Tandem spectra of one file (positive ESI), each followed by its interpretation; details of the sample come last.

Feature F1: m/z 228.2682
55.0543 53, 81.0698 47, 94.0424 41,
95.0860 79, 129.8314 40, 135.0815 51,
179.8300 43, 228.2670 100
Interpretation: Best ion formula, uncertain: C15H34N+. The spectrum may be mixed. Eluted at 1160 s. Energy setting: 50.

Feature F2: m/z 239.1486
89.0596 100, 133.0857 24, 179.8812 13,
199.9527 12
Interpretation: [M+H]+ of C10H22O6; best candidate, uncertain: pentaethylene glycol, OCCOCCOCCOCCOCCO. Eluted at 1163 s. Energy setting: 50.
Chance of each structure for C10H22O6 [M+H]+: pentaethylene glycol, OCCOCCOCCOCCOCCO (52%); other (48%)
Assigned peaks: 133.0857 C6H13O3+; 89.0596 C4H9O2+

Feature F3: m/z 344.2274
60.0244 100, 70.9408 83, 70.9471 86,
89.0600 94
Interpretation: Best ion formula, uncertain: C14H34NO8+. Much of the strong signal is not assigned to this ion. Eluted at 1159 s. Energy setting: 50.

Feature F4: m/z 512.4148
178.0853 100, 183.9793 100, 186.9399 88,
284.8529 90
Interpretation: Best ion formula, uncertain: C26H58NO8+. A better scan would help confirm this. Much of the strong signal is not assigned to this ion. Eluted at 1163 s. Energy setting: 50.

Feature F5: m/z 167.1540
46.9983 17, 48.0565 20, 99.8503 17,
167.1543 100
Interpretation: Best ion formula, uncertain: C10H19N2+. Eluted at 1162 s. Energy setting: 50.

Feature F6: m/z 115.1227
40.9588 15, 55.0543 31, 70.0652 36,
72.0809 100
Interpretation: Ion C6H15N2+, likely [M+H]+ of C6H14N2; structure open. Eluted at 1162 s. Energy setting: 50.
Chance of each structure for C6H14N2 [M+H]+: 2,4,5-trimethylimidazolidine, CC1NC(C)C(C)N1 (5%); 2-methyl-1,3-diazepane, CC1NCCCCN1 (4%); N'-ethenylbutane-1,4-diamine, C=CNCCCCN (4%); 2-(aziridin-1-yl)-2-methylpropan-1-amine, CC(C)(CN)N1CC1 (3%); other (84%)
Assigned peaks: 72.0809 C4H10N+ (C2H5N lost); 70.0652 C4H8N+ (C2H7N lost); 55.0543 C4H7+ (C2H8N2 lost)

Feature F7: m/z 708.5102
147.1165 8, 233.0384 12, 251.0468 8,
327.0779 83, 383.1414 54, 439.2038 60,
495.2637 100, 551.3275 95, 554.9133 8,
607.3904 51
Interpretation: Unassigned. Eluted at 1163 s. Energy setting: 50.

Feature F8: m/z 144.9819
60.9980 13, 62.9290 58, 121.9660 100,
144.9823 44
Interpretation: Reads as inorganic or metal-containing ion. A better scan would help confirm this. Eluted at 1164 s. Energy setting: 50.

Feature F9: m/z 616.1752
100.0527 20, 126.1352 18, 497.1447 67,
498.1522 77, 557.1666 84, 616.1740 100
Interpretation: Ranked ion formulas (unconfirmed): C24H36NNaO14P+ (75% of fragment height). Eluted at 1162 s. Energy setting: 50.

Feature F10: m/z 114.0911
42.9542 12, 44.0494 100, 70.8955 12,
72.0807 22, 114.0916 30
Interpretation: Ion C6H12NO+, likely [M+H]+ of C6H11NO; structure open. The spectrum may be mixed. Eluted at 1164 s. Energy setting: 50.
Chance of each structure for C6H11NO [M+H]+: 1-(2,3-dimethylaziridin-1-yl)ethanone, CC(=O)N1C(C)C1C (24%); 1-(2,2-dimethylaziridin-1-yl)ethanone, CC(=O)N1CC1(C)C (7%); other (69%)
Assigned peaks: 114.0916 precursor; 72.0807 C4H10N+ (C2H2O lost); 44.0494 C2H6N+ (C4H6O lost)

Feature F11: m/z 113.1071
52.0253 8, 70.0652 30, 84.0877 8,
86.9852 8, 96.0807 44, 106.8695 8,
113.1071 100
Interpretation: Ion C6H13N2+, likely [M+H]+ of C6H12N2; structure open. Eluted at 1163 s. Energy setting: 50.
Assigned peaks: 113.1071 precursor; 96.0807 C6H10N+ (NH3 lost); 70.0652 C4H8N+ (C2H5N lost)

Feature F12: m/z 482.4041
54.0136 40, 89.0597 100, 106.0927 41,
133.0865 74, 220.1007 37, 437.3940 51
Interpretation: Ion C25H56NO7+, likely [M+NH4]+ of C25H52O7; structure open. Class: Organooxygen compounds. A better scan would help confirm this. Eluted at 1160 s. Energy setting: 50.
Chance of each structure for C25H52O7 [M+NH4]+: CCCCCCCCCCCCCOCCOCCOCCOCCOCCOCCO (46%); CC(C)CCCCCCCCCCOCCOCCOCCOCCOCCOCCO (3%); other (51%)

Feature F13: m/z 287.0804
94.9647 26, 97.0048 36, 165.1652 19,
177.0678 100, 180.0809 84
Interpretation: [M+H]+ of C9H20O6P2; best candidate, uncertain: CCC1(COP(C)(=O)OC)COP(C)(=O)OC1. A better scan would help confirm this. Eluted at 1163 s. Energy setting: 50.
Chance of each structure for C9H20O6P2 [M+H]+: CCC1(COP(C)(=O)OC)COP(C)(=O)OC1 (66%); other (34%)
Assigned peaks: 177.0678 C7H14O3P+; 97.0048 CH6O3P+

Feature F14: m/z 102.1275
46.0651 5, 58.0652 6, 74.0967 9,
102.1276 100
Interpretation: Likely Triethylamine, CCN(CC)CC (C6H15N, [M+H]+). Class: Organonitrogen compounds. Eluted at 1164 s. Energy setting: 50.
Chance of each structure for C6H15N [M+H]+: Triethylamine, CCN(CC)CC (71%); other (29%)
Assigned peaks: 102.1276 precursor; 74.0967 C4H12N+ (C2H4 lost); 58.0652 C3H8N+ (C3H8 lost); 46.0651 C2H8N+ (C4H8 lost)

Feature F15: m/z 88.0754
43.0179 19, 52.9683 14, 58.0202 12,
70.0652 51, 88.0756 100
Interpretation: Ion C4H10NO+, likely [M+H]+ of C4H9NO; structure open. Eluted at 1161 s. Energy setting: 50.
Chance of each structure for C4H9NO [M+H]+: 2-(1-Aziridinyl)ethanol, OCCN1CC1 (32%); (1-methylaziridin-2-yl)methanol, CN1CC1CO (3%); 3-aminobut-3-en-2-ol, C=C(N)C(C)O (3%); other (62%)
Assigned peaks: 88.0756 precursor; 70.0652 C4H8N+ (H2O lost); 43.0179 C2H3O+ (C2H7N lost)

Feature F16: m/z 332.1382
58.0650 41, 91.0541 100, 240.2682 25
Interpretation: Ranked ion formulas (unconfirmed): C11H28NO6P2+ (75% of fragment height). The spectrum may be mixed. Eluted at 1161 s. Energy setting: 50.

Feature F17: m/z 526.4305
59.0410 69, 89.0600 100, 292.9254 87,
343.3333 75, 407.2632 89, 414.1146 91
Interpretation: Best ion formula, uncertain: C27H60NO8+. A better scan would help confirm this. Much of the strong signal is not assigned to this ion. Eluted at 1160 s. Energy setting: 50.

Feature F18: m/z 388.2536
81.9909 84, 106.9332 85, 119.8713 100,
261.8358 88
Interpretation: Best ion formula, uncertain: C16H38NO9+. A better scan would help confirm this. Much of the strong signal is not assigned to this ion. Eluted at 1163 s. Energy setting: 50.

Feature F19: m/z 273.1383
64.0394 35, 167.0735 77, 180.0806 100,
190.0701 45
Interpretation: The ion is C19H17N2+. A better scan would help confirm this. Eluted at 1163 s. Energy setting: 50.
Chance of each structure for C19H16N2 [M+H]+: 9-(2-pyridin-2-ylethyl)carbazole, c1ccc(CCn2c3ccccc3c3ccccc32)nc1 (7%); 9-(2-pyridin-4-ylethyl)carbazole, c1ccc2c(c1)c1ccccc1n2CCc1ccncc1 (5%); other (88%)
Assigned peaks: 180.0806 C13H10N+ (C6H7N lost); 167.0735 C12H9N+•

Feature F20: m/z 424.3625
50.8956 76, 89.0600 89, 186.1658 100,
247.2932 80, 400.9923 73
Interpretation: Best ion formula, uncertain: C22H50NO6+. A better scan would help confirm this. Much of the strong signal is not assigned to this ion. Eluted at 1162 s. Energy setting: 50.

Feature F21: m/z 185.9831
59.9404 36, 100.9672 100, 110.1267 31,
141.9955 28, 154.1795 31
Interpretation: Reads as inorganic or metal-containing ion. A better scan would help confirm this. Eluted at 1165 s. Energy setting: 50.

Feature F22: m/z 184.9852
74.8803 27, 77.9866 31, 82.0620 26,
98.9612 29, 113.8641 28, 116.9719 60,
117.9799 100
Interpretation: Reads as inorganic or metal-containing ion. Eluted at 1165 s. Energy setting: 50.

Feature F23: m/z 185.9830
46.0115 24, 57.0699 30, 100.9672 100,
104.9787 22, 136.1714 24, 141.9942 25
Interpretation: Reads as inorganic or metal-containing ion. A better scan would help confirm this. Eluted at 1160 s. Energy setting: 50.

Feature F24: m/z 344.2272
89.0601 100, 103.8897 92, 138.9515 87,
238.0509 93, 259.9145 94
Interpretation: Likely heptaethylene glycol, OCCOCCOCCOCCOCCOCCOCCO (C14H30O8, [M+NH4]+). Much of the strong signal is not assigned to this ion. Eluted at 1164 s. Energy setting: 50.

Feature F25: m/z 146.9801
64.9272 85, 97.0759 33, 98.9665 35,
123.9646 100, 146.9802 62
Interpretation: Reads as inorganic or metal-containing ion. Eluted at 1159 s. Energy setting: 50.

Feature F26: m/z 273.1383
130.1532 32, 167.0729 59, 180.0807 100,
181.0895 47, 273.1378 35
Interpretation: Best ion formula, uncertain: C19H17N2+. Eluted at 1158 s. Energy setting: 50.
Assigned peaks: 273.1378 precursor; 180.0807 C13H10N+ (C6H7N lost); 167.0729 C12H9N+•

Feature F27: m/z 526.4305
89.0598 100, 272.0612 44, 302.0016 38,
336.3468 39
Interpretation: Best ion formula, uncertain: C27H60NO8+. A better scan would help confirm this. Eluted at 1165 s. Energy setting: 50.

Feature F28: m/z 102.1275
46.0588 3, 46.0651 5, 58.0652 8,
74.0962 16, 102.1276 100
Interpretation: Likely Triethylamine, CCN(CC)CC (C6H15N, [M+H]+). Class: Organonitrogen compounds. Eluted at 1159 s. Energy setting: 50.
Chance of each structure for C6H15N [M+H]+: Triethylamine, CCN(CC)CC (71%); other (29%)
Assigned peaks: 102.1276 precursor; 74.0962 C4H12N+ (C2H4 lost); 58.0652 C3H8N+ (C3H8 lost); 46.0651 C2H8N+ (C4H8 lost)

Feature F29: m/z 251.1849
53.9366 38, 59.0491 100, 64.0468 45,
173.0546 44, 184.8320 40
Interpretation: The ion is C12H27O5+. A better scan would help confirm this. Much of the strong signal is not assigned to this ion. Eluted at 1165 s. Energy setting: 50.

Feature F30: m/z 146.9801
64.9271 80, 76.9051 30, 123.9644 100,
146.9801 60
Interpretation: Reads as inorganic or metal-containing ion. A better scan would help confirm this. Eluted at 1165 s. Energy setting: 50.

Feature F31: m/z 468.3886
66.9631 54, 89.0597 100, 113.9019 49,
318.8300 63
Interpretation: Best ion formula, uncertain: C24H54NO7+. Much of the strong signal is not assigned to this ion. Eluted at 1165 s. Energy setting: 50.

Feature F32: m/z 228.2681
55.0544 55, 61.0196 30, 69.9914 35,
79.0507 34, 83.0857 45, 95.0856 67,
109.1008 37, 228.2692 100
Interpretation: Best ion formula, uncertain: C15H34N+. The spectrum may be mixed. Eluted at 1165 s. Energy setting: 50.

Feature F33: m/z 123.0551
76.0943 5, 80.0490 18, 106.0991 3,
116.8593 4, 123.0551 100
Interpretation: Ion C6H7N2O+, likely [M+H]+ of C6H6N2O; structure open. Eluted at 1166 s. Energy setting: 50.
Chance of each structure for C6H6N2O [M+H]+: Nicotinamide, NC(=O)c1cccnc1 (43%); Isonicotinamide, NC(=O)c1ccncc1 (9%); 4H-pyrrolo[1,2-e][1,2,5]oxadiazine, C1=NOc2cccn2C1 (7%); other (41%)
Assigned peaks: 123.0551 precursor; 80.0490 C5H6N+ (HNCO lost)

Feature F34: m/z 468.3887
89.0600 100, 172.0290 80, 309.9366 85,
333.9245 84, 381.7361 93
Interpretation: Best ion formula, uncertain: C24H54NO7+. A better scan would help confirm this. Much of the strong signal is not assigned to this ion. Eluted at 1160 s. Energy setting: 50.

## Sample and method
Acquired on: Thermo Orbitrap Exploris 240
Run type: pooled QC
Run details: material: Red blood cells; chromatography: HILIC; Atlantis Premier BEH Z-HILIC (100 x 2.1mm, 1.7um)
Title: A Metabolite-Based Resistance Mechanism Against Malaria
